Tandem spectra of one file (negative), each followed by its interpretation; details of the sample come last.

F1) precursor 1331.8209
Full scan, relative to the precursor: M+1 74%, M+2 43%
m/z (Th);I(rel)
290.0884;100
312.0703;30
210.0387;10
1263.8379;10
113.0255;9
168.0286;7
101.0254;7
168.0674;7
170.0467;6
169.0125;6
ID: [M+HCOO]- of C67H118N2O21; a weak lead is GM3 d20:0/24:4, CCCCCC=CCC=CCC=CCC=CCCCCCCCC(=O)NC(COC1OC(CO)C(OC2OC(CO)C(O)C(OC3(C(=O)O)CC(O)C(NC(C)=O)C(C(O)C(O)CO)O3)C2O)C(O)C1O)C(O)CCCCCCCCCCCCCCCCC or something close to it. Estimated probability 0.50. It comes off at 24.1 min. Energy setting: 30.

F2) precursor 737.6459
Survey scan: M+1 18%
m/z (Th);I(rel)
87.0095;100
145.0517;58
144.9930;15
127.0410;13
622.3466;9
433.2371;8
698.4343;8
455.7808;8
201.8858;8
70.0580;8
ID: Fragments with one fitting formula: 127.0410 C6H7O3-, 87.0095 C3H3O3-. It comes off at 24.1 min. Energy setting: 30.

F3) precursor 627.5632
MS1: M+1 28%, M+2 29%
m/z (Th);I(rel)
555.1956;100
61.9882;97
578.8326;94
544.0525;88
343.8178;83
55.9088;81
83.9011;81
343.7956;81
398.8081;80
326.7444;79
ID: Likely inorganic or metal-containing ion. Estimated probability 0.65. It comes off at 24.2 min. Energy setting: 30.

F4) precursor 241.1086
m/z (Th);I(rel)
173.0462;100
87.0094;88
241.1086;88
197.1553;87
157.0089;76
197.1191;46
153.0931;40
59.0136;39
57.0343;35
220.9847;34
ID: Tentative composition C12H17O5-. This ion alone may not settle the call. Estimated probability 0.63. The spectrum may be mixed. It comes off at 24.2 min. Energy setting: 30.

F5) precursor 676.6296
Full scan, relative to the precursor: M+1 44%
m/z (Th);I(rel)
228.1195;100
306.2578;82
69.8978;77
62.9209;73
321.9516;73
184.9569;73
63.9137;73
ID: Likely inorganic or metal-containing ion. Estimated probability 0.65. It comes off at 24.3 min. Energy setting: 30.

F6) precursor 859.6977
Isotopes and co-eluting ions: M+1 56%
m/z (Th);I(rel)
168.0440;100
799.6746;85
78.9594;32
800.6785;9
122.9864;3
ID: Peaks explained: 799.6746 C46H92N2O6P-, 168.0440 C4H11NO4P-, 78.9594 O3P-. C48H96N2O8P-; most likely C47H95N2O6P as [M+HCOO]-. No structure assigned. Estimated probability 0.87. It comes off at 24.3 min. Energy setting: 30.

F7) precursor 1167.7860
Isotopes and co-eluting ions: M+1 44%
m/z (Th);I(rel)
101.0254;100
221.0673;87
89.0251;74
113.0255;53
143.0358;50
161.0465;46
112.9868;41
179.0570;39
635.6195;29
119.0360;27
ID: [M+HCOO]- of C59H111NO18; a weak lead is CCCCCCCCCCCCCCC=CC(O)C(COC1OC(COC2OC(CO)C(OC3OC(CO)C(O)C(O)C3O)C(O)C2O)C(O)C(O)C1O)NC(=O)CCCCCCCCCCCCCCCCCCCCC or something close to it. Class: Sphingolipids. What was isolated is the M+1 isotope of that ion. Estimated probability 0.52. It comes off at 24.3 min. Energy setting: 30.

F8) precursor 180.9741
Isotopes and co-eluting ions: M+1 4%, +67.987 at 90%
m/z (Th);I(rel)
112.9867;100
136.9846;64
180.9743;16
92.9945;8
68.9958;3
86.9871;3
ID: Likely inorganic or metal-containing ion. Estimated probability 0.80. It comes off at 24.4 min. Energy setting: 30.

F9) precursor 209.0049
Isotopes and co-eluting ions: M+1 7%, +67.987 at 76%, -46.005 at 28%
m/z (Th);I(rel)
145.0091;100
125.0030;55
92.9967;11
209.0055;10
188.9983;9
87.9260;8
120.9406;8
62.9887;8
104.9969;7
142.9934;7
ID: Tentative composition C5H3F6O2-. Estimated probability 0.52. It comes off at 24.5 min. Energy setting: 30.

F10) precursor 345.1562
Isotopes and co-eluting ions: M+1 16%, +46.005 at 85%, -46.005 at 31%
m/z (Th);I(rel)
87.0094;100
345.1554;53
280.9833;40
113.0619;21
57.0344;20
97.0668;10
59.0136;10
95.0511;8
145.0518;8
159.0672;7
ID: Tentative composition C16H25O8-. The call may need more than this one scan. Estimated probability 0.66. It comes off at 24.5 min. Energy setting: 30.

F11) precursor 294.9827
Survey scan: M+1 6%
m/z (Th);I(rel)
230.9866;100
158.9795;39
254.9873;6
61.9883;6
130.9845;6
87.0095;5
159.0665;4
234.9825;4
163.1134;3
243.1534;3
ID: Likely inorganic or metal-containing ion. Estimated probability 0.80. It comes off at 24.5 min. Energy setting: 30.

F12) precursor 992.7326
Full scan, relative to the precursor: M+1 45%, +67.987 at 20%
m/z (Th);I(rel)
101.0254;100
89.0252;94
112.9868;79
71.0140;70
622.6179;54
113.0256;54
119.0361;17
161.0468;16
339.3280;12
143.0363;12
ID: Tentative composition C57H103NO10P-. Estimated probability 0.55. It comes off at 24.5 min. Energy setting: 30.

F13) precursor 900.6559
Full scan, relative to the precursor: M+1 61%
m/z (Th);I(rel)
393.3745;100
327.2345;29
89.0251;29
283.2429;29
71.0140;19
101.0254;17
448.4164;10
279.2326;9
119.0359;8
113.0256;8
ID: Fragments with one fitting formula: 89.0251 C3H5O3-, 71.0140 C3H3O2-. It comes off at 24.5 min. Energy setting: 30.

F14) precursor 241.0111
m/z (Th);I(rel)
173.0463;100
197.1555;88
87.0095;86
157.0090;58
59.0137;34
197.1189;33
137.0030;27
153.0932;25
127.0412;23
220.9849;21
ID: Fragments with one fitting formula: 87.0095 C3H3O3-, 59.0137 C2H3O2-. The spectrum may be mixed. It comes off at 24.5 min. Energy setting: 30.

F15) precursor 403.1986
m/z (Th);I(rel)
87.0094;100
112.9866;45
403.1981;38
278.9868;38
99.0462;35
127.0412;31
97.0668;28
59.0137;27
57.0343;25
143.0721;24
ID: Fragments with one fitting formula: 143.0721 C7H11O3-, 97.0668 C6H9O-, 87.0094 C3H3O3-, 59.0137 C2H3O2-, 57.0343 C3H5O-. The spectrum may be mixed. It comes off at 24.6 min. Energy setting: 30.

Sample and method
Source: Homo sapiens
Instrument: Thermo Q Exactive Orbitrap
Study design: Untargeted lipidomics of MiaPaCa-2 pancreatic cancer cells compared between control and cystine limitation stress adapted (CLSA) cells. The study asks how chronic cystine limitation reprograms lipid metabolism.
Run details: material: pancreatic cancer cells; strain: MiaPaCa-2; extract: methanol/MTBE/water lipid extraction (upper MTBE phase); chromatography: Reversed phase; Cadenza CD-C18 HPLC column (3.0 μm) 2.0 mm i.d. x 150 mm length (Imtakt, CD025)
Project: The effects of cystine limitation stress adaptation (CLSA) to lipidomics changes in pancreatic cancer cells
